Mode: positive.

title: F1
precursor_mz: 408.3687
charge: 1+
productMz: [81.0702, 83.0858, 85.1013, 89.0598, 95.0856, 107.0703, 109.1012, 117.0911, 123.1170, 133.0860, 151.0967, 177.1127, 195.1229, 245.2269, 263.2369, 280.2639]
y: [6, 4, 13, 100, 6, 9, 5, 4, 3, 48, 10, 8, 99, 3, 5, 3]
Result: Tentatively 2-[2-[2-(2-tetradecoxyethoxy)ethoxy]ethoxy]ethanol, CCCCCCCCCCCCCCOCCOCCOCCOCCO or a related isomer (C22H46O5, [M+NH4]+). Estimated probability 0.62. Retention 678 s.
Peaks:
- 195.1229 C8H19O5+
- 151.0967 C6H15O4+
- 109.1012 C8H13+
- 107.0703 C4H11O3+
- 95.0856 C7H11+
- 85.1013 C6H13+
- 83.0858 C6H11+
- 81.0702 C6H9+
Candidates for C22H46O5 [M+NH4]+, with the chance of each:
- 2-[2-[2-(2-tetradecoxyethoxy)ethoxy]ethoxy]ethanol, CCCCCCCCCCCCCCOCCOCCOCCOCCO: 0.62
- not listed: 0.38

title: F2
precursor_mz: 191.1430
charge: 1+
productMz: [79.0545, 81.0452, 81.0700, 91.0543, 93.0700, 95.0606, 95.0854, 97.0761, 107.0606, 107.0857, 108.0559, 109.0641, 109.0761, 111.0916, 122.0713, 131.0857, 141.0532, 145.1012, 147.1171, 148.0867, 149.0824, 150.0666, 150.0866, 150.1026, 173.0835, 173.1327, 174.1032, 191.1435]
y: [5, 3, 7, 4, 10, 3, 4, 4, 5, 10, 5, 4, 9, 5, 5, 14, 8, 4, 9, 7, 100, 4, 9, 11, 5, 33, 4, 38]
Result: Ion formula C13H19O+; adduct and structure open. A better scan would help confirm this. Retention 686 s.

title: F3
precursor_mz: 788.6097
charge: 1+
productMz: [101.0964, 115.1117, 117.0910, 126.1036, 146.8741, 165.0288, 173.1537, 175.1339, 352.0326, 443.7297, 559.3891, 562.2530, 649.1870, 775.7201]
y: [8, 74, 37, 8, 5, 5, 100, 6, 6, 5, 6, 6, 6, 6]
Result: Ion C40H86NO13+, likely [M+NH4]+ of C40H82O13; structure open. Estimated probability 0.85. Retention 677 s.
Peaks:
- 175.1339 C9H19O3+
- 173.1537 C10H21O2+
- 117.0910 C6H13O2+
- 115.1117 C7H15O+
- 101.0964 C6H13O+
Candidates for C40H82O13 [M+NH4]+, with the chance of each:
- CCCCOCC(C)OCC(C)OCC(C)OCC(C)OCC(C)OCC(C)OCC(C)OCC(C)OCC(C)OCC(C)OCC(C)OCC(C)O: 0.49
- CCCCOC(C)COC(C)COC(C)COC(C)COC(C)COC(C)COC(C)COC(C)COC(C)COC(C)COC(C)COC(C)CO: 0.15
- not listed: 0.36

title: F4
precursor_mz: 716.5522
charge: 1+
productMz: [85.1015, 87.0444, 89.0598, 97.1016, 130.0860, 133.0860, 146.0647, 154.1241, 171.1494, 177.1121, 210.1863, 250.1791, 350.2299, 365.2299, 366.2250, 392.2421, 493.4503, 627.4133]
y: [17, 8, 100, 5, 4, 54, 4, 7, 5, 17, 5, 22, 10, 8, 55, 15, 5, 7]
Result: Ion C36H78NO12+, likely [M+NH4]+ of C36H74O12; structure open. A better scan would help confirm this. Estimated probability 0.75. Retention 678 s.
Peaks:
- 210.1863 C13H24NO+
- 177.1121 C8H17O4+
- 133.0860 C6H13O3+
- 97.1016 C7H13+
- 89.0598 C4H9O2+
- 87.0444 C4H7O2+
- 85.1015 C6H13+
Candidates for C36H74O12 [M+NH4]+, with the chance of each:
- CCCCCCCCCCCCCCOCCOCCOCCOCCOCCOCCOCCOCCOCCOCCOCCO: 0.12
- not listed: 0.88

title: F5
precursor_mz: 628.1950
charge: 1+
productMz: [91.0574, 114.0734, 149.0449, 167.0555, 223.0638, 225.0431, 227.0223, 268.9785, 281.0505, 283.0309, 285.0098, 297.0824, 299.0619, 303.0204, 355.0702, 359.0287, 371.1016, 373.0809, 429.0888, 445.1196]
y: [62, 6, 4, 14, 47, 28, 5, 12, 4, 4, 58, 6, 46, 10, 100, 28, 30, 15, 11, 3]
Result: Likely siloxane background ion. Estimated probability 0.95. Retention 692 s.

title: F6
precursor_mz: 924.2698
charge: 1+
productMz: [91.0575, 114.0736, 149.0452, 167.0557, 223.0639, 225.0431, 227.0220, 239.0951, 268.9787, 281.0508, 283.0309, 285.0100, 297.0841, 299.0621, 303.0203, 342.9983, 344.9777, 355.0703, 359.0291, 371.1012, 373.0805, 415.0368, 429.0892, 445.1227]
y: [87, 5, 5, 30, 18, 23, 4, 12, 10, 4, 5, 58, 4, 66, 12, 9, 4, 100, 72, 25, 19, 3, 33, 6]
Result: Likely siloxane background ion. Estimated probability 0.95. Retention 676 s.

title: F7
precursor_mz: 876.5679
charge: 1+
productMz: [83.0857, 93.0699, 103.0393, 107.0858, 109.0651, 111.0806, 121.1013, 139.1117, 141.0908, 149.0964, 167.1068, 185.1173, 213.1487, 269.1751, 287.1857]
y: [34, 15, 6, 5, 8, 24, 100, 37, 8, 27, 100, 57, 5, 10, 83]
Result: Ion formula probably C45H82NO15+. Estimated probability 0.82. Retention 677 s.
Peaks:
- 287.1857 C15H27O5+
- 269.1751 C15H25O4+
- 213.1487 C12H21O3+
- 185.1173 C10H17O3+
- 167.1068 C10H15O2+
- 149.0964 C10H13O+
- 141.0908 C8H13O2+
- 139.1117 C9H15O+
- 121.1013 C9H13+
- 111.0806 C7H11O+
- 109.0651 C7H9O+
- 107.0858 C8H11+
- 103.0393 C4H7O3+
- 93.0699 C7H9+
- 83.0857 C6H11+

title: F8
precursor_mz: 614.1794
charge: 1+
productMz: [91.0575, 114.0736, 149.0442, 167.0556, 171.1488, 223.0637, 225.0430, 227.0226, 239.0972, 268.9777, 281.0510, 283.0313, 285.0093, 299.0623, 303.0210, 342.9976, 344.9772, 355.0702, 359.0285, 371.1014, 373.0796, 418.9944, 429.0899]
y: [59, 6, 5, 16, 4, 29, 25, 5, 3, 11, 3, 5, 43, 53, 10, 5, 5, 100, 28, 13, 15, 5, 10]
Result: Likely siloxane background ion. Estimated probability 0.95. Retention 686 s.

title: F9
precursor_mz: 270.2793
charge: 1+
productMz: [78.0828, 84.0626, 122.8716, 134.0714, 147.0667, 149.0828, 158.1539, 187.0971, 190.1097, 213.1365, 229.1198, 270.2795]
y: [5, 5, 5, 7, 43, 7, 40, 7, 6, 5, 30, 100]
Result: Ion formula C17H36NO+; adduct and structure open. A better scan would help confirm this. Retention 675 s.

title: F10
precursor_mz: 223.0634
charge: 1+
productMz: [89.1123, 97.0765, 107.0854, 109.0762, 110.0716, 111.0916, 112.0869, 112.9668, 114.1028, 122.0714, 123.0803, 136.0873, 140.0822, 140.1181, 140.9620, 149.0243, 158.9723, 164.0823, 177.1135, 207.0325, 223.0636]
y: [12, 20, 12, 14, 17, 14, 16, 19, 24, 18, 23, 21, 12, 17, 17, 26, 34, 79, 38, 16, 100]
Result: Fragments with one fitting formula: 136.0873 C7H10N3+, 122.0714 C6H8N3+, 111.0916 C6H11N2+, 110.0716 C5H8N3+, 109.0762 C6H9N2+, 107.0854 C8H11+, 97.0765 C5H9N2+. Commonly read as 110.0716 (histidine immonium), though other structures fit. Formula: undetermined. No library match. Retention 692 s.

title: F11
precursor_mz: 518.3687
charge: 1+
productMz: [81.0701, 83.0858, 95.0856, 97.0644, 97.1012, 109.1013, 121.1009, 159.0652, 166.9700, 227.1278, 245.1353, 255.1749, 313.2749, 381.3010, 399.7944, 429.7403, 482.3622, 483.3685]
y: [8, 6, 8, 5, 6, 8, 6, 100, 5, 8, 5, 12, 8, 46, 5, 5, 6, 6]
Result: Tentatively 2,3-diacetyloxypropyl 12-acetyloxyoctadecanoate, CCCCCCC(CCCCCCCCCCC(=O)OCC(COC(C)=O)OC(C)=O)OC(C)=O or a related isomer (C27H48O8, [M+NH4]+). Estimated probability 0.52. Retention 684 s.
Peaks:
- 381.3010 C23H41O4+
- 313.2749 C19H37O3+
- 255.1749 C18H23O+
- 227.1278 C12H19O4+
- 159.0652 C7H11O4+
- 121.1009 C9H13+
- 109.1013 C8H13+
- 97.1012 C7H13+
- 97.0644 C6H9O+
- 95.0856 C7H11+
- 83.0858 C6H11+
- 81.0701 C6H9+
Candidates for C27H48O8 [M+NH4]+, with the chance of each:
- 2,3-diacetyloxypropyl 12-acetyloxyoctadecanoate, CCCCCCC(CCCCCCCCCCC(=O)OCC(COC(C)=O)OC(C)=O)OC(C)=O: 0.23
- 2,3-diacetyloxypropyl 9-acetyloxyoctadecanoate, CCCCCCCCCC(CCCCCCCC(=O)OCC(COC(C)=O)OC(C)=O)OC(C)=O: 0.08
- 2,3-diacetyloxypropyl 10-acetyloxyoctadecanoate, CCCCCCCCC(CCCCCCCCC(=O)OCC(COC(C)=O)OC(C)=O)OC(C)=O: 0.08
- 1,3-diacetyloxypropan-2-yl 10-acetyloxyoctadecanoate, CCCCCCCCC(CCCCCCCCC(=O)OC(COC(C)=O)COC(C)=O)OC(C)=O: 0.06
- 1,3-diacetyloxypropan-2-yl 9-acetyloxyoctadecanoate, CCCCCCCCCC(CCCCCCCC(=O)OC(COC(C)=O)COC(C)=O)OC(C)=O: 0.05
- not listed: 0.50

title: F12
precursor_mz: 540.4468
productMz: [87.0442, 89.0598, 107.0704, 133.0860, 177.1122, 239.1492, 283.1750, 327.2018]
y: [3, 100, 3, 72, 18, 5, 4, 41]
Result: Tentatively CCCCCCCCCCCCCCOCCOCCOCCOCCOCCOCCOCCO or a related isomer (C28H58O8, [M+NH4]+). Likely class: Organooxygen compounds. Estimated probability 0.61. Retention 676 s.
Peaks:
- 327.2018 C14H31O8+
- 283.1750 C12H27O7+
- 239.1492 C10H23O6+
Candidates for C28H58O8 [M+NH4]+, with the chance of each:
- CCCCCCCCCCCCCCOCCOCCOCCOCCOCCOCCOCCO: 0.61
- not listed: 0.39

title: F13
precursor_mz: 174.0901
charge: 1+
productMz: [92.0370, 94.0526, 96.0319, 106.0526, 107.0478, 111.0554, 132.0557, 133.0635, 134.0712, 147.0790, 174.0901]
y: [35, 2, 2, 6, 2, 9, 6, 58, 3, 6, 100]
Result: Fragments with one fitting formula: 134.0712 C7H8N3+, 132.0557 C7H6N3+. Formula: undetermined. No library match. Retention 688 s.

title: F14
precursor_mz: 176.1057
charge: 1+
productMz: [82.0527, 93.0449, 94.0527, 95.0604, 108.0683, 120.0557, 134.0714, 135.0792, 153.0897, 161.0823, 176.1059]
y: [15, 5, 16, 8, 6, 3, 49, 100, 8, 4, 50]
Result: Fragments with one fitting formula: 134.0714 C7H8N3+. Formula: undetermined. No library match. Retention 682 s.

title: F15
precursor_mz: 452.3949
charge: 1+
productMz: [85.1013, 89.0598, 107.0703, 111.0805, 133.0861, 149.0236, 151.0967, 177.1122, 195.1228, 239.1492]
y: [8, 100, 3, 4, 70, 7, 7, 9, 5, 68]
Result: [M+NH4]+ of C24H50O6; probably CCCCCCCCCCCCCCOCCOCCOCCOCCOCCO or a near isomer. Estimated probability 0.74. Retention 677 s.
Peaks:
- 239.1492 C10H23O6+
- 195.1228 C8H19O5+
- 151.0967 C6H15O4+
- 111.0805 C7H11O+
- 85.1013 C6H13+
Candidates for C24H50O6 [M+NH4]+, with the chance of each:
- CCCCCCCCCCCCCCOCCOCCOCCOCCOCCO: 0.74
- not listed: 0.26

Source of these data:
MS platform: Q Exactive
Study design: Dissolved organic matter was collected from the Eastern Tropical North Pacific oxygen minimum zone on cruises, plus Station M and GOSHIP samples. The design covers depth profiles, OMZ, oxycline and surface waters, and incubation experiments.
Run details: method: C18 reverse phase, Q Exactive, positive ESI; run type: pooled QC
Title: Lab ETNP 2017 and 2018
